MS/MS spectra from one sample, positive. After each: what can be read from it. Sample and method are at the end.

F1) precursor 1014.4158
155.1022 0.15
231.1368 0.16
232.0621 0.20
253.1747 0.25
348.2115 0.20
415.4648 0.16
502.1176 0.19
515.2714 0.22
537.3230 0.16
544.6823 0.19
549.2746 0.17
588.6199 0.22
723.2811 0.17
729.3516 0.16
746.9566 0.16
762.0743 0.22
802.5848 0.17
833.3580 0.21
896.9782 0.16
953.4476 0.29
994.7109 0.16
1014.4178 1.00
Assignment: Tentative composition C46H70NaO23+. What was isolated is the M+1 isotope of that ion. Retention 4.1 min.

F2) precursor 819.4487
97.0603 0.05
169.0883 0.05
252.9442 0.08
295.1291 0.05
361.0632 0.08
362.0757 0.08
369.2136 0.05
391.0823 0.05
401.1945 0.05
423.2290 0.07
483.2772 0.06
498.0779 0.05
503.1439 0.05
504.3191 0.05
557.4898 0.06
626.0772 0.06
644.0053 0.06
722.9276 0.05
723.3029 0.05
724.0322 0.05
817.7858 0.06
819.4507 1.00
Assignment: Tentative composition C42H68NaO14+. Retention 3.7 min.

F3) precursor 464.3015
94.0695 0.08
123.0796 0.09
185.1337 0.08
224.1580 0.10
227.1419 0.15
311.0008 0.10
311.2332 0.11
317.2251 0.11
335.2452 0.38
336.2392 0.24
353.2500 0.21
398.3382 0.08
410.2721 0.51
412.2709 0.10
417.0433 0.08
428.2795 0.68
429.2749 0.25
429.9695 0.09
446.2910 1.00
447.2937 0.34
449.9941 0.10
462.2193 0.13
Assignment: Tentative composition C26H42NO6+. Retention 3.2 min.
Fragment ions: 446.2910 C26H40NO5+ (H2O lost); 428.2795 C26H38NO4+ (2 H2O lost); 412.2709 C22H38NO6+ (C4H4 lost); 336.2392 C16H34NO6+; 317.2251 C24H29+; 311.2332 C22H31O+; 227.1419 C16H19O+; 123.0796 C8H11O+
Possible structures for C26H41NO6 [M+H]+ (probability): 7-oxo-glycodeoxycholate, CC(CCC(=O)NCC(=O)O)C1CCC2C3C(=O)CC4CC(O)CCC4(C)C3CC(O)C12C (0.22); none of these (0.78)

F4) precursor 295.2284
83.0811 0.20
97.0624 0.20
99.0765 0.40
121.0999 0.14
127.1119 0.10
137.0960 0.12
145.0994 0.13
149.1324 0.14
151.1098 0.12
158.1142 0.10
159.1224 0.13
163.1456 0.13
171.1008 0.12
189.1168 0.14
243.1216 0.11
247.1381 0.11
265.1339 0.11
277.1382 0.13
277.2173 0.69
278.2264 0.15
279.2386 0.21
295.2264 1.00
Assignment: Tentative composition C18H31O3+. Retention 4.1 min.

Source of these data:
Source: Homo sapiens
Acquired on: maXis
Study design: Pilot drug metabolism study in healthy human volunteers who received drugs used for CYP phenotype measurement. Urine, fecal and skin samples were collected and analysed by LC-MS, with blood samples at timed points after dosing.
Material: feces
Clinical group: healthy
Study: DrugMetabolism
